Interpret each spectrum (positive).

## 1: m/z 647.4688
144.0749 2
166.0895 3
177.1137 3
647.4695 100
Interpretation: Best ion formula, uncertain: C33H68NaO10+. This scan alone may not settle the call. It comes off at 10.0 min.

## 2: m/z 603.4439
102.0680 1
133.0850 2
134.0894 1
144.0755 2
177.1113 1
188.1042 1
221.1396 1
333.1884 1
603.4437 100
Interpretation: Ion C31H64NaO9+, likely [M+Na]+ of C31H64O9; structure open. (p = 0.74). It comes off at 10.1 min.
Assigned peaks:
  603.4437 precursor
  333.1884 C14H30NaO7+
Possible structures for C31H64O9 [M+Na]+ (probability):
  0.28 CCCCCCCCCCCCCCCOCCOCCOCCOCCOCCOCCOCCOCCO
  0.16 CCCCCCCCCCCCCOCCOCCOCCOCCOCCOCCOCCOCCOCC
  0.04 CCCCCCCCCCCCOCC(C)OCC(C)OCC(C)OCCOCCOCCOCCOCCO
  0.52 something else

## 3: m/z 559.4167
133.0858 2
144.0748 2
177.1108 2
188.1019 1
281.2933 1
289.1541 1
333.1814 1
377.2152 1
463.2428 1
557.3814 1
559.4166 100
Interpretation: Best ion formula, uncertain: C29H60NaO8+. Another ion of the same compound would help confirm this. (p = 0.72). It comes off at 10.1 min.
Assigned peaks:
  559.4166 precursor
  377.2152 C16H34NaO8+

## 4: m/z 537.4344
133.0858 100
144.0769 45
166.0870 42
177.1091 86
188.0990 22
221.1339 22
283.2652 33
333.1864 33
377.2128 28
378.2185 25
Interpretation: Ion C29H61O8+, likely [M+H]+ of C29H60O8; structure open. Some main peaks are unassigned, so the spectrum may be mixed. It comes off at 10.1 min.

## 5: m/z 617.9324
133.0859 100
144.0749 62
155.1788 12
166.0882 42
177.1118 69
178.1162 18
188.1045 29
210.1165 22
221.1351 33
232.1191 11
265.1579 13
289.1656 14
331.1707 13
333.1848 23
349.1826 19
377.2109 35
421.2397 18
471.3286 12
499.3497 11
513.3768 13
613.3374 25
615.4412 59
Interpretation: Fragments with one fitting formula: 155.1788 C11H23+, 144.0749 C5H10N3O2+. No formula scored well. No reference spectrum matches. It comes off at 10.9 min.

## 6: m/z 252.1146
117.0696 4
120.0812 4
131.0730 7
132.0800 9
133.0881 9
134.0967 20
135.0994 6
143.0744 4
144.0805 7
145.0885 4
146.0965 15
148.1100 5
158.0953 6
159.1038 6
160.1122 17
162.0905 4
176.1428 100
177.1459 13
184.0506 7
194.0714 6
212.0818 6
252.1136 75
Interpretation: Formula candidates: C14H19ClNO+ (87% of fragment height). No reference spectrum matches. It comes off at 14.2 min.

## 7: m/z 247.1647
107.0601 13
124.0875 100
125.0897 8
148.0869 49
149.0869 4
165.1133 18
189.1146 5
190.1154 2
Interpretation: Best ion formula, uncertain: C12H19N6+. (p = 0.74). It comes off at 14.2 min.
Assigned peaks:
  189.1146 C10H13N4+ (C2H6N2 lost)
  165.1133 C8H13N4+ (C4H6N2 lost)
  148.0869 C8H10N3+ (C4H9N3 lost)
  124.0875 C6H10N3+
  107.0601 C6H7N2+

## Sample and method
Study organism: Homo sapiens
Instrument: maXis
Preparation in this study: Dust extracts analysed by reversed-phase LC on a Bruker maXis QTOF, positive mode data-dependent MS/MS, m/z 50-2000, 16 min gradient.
Health: no asthma
Material: child mattress dust
Project: Mattress Dust
Tags: asthma
Repository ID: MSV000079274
